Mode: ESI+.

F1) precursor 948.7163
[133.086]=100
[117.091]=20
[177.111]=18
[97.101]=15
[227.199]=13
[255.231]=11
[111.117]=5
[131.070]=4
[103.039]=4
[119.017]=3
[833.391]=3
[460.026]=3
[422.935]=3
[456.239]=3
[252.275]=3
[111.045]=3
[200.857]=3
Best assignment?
Tentatively CCCCCCCCCCCCCCCCCCOCCOCCOCCOCCOCCOCCOCCOCCOCCOCCOCCOCCOCCOCCOCCO or a related isomer (C48H98O16, [M+NH4]+). Estimated probability 0.60. RT = 1877 s.
Fragment ions: 255.231 C16H31O2+; 227.199 C14H27O2+; 177.111 C8H17O4+; 133.086 C6H13O3+; 131.070 C6H11O3+; 117.091 C6H13O2+; 111.117 C8H15+; 97.101 C7H13+
Ranked candidates for C48H98O16 [M+NH4]+: CCCCCCCCCCCCCCCCCCOCCOCCOCCOCCOCCOCCOCCOCCOCCOCCOCCOCCOCCOCCOCCO: 60%; other: 40%

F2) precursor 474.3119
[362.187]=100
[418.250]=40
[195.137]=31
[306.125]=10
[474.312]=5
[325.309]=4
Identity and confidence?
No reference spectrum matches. Tentative formulas, best first: C28H45NO3P+ (100% of fragment height). Neutral losses: C4H8 to 418.250. RT = 1888 s

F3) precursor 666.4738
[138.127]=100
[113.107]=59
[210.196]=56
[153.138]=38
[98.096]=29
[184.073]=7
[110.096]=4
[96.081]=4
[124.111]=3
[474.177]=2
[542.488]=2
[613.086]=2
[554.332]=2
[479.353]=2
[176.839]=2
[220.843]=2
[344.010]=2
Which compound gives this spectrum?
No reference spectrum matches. No confident formula. Low-mass fragments fit 153.138 C9H17N2+, 138.127 C9H16N+, 113.107 C6H13N2+, 98.096 C6H12N+. RT = 1889 s

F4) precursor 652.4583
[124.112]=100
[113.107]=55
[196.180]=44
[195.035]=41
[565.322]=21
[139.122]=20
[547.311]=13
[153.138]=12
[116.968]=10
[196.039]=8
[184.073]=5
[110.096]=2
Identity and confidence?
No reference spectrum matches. No confident formula. Low-mass fragments fit 153.138 C9H17N2+, 139.122 C8H15N2+, 124.112 C8H14N+, 113.107 C6H13N2+. RT = 1890 s

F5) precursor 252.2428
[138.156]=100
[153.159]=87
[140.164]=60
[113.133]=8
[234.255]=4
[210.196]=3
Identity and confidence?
Composition C15H30N3+; not identified further. A better scan would help confirm this. Some main peaks are unassigned, so the spectrum may be mixed. RT = 1912 s

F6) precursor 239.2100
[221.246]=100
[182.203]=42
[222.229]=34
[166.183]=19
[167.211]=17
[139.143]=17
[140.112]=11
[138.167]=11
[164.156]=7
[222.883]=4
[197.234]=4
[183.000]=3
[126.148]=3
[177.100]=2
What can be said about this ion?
Composition C14H27N2O+; not identified further. A better scan would help confirm this. Some main peaks are unassigned, so the spectrum may be mixed. RT = 1914 s

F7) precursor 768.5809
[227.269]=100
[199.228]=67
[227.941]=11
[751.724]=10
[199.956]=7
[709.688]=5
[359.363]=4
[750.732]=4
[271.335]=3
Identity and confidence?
Ion formula probably C40H82NO12+. A better scan would help confirm this. Some main peaks are unassigned, so the spectrum may be mixed. RT = 1915 s

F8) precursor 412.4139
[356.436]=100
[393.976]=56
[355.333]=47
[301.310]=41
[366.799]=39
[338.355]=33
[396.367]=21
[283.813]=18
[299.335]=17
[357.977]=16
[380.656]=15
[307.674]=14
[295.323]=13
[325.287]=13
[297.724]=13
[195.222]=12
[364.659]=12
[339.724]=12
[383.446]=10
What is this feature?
Ion formula probably C26H54NO2+. A better scan would help confirm this. Some main peaks are unassigned, so the spectrum may be mixed. RT = 1920 s

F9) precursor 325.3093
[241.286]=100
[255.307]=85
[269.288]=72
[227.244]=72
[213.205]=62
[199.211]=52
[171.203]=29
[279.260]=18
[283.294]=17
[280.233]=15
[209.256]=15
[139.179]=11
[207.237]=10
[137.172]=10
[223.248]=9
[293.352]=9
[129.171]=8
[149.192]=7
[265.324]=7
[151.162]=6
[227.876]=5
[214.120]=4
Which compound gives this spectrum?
Composition C21H41O2+; not identified further. A better scan would help confirm this. Some main peaks are unassigned, so the spectrum may be mixed. RT = 1923 s

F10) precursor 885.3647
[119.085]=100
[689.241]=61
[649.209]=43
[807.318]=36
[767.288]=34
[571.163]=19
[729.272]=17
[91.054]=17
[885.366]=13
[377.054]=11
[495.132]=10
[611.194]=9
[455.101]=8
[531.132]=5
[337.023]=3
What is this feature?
[M+H]+ of C53H58O8P2; best candidate, uncertain: CC(C)(c1ccccc1)c1ccc(OP2(=O)OCC3(CO2)COP(=O)(Oc2ccc(C(C)(C)c4ccccc4)cc2C(C)(C)c2ccccc2)OC3)c(C(C)(C)c2ccccc2)c1. Estimated probability 0.70. RT = 1925 s.
Fragment ions: 885.366 C53H59O8P2+ (precursor); 807.318 C47H53O8P2+ (C6H6 lost); 729.272 C41H47O8P2+; 119.085 C9H11+; 91.054 C7H7+
Ranked candidates for C53H58O8P2 [M+H]+: CC(C)(c1ccccc1)c1ccc(OP2(=O)OCC3(CO2)COP(=O)(Oc2ccc(C(C)(C)c4ccccc4)cc2C(C)(C)c2ccccc2)OC3)c(C(C)(C)c2ccccc2)c1: 70%; other: 30%

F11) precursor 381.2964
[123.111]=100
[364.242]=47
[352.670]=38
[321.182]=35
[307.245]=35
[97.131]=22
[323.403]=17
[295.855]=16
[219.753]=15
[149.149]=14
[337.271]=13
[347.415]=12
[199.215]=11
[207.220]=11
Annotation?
Ion formula probably C21H42NaO4+. A better scan would help confirm this. RT = 1928 s

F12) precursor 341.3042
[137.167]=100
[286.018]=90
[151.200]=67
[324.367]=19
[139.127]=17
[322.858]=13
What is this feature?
Ion formula probably C21H41O3+. Some main peaks are unassigned, so the spectrum may be mixed. RT = 1928 s

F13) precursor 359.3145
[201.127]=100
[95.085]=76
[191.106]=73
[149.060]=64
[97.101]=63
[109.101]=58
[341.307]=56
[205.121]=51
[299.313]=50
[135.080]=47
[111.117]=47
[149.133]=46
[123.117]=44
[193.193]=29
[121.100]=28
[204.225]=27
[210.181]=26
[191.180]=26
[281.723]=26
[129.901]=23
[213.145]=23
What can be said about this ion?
Composition C21H43O4+; not identified further. RT = 1929 s

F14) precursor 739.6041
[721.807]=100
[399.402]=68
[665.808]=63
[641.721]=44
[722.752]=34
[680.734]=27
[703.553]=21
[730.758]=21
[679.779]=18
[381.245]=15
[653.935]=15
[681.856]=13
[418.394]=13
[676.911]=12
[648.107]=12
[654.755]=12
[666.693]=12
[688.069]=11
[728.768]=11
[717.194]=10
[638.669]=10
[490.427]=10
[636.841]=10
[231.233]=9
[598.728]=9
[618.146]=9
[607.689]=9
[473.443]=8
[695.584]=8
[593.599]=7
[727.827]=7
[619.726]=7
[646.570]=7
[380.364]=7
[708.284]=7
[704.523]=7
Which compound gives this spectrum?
Ion formula probably C42H84NaO8+. Another ion of the same compound would help confirm this. Some main peaks are unassigned, so the spectrum may be mixed. RT = 1933 s

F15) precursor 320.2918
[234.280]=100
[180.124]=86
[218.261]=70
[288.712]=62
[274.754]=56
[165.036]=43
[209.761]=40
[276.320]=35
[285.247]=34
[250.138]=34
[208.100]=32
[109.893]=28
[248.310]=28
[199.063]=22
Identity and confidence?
Ion formula probably C21H38NO+. A better scan would help confirm this. Some main peaks are unassigned, so the spectrum may be mixed. RT = 1934 s

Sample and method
Sample origin: Homo sapiens
MS platform: LTQ Orbitrap Velos
Study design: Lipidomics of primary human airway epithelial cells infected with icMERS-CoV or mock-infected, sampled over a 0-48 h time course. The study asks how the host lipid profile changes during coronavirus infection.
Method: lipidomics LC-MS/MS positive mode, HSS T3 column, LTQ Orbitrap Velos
Material: primary human airway epithelial cells
Treatment: icMERS-CoV infection
Time: 12 h
Study: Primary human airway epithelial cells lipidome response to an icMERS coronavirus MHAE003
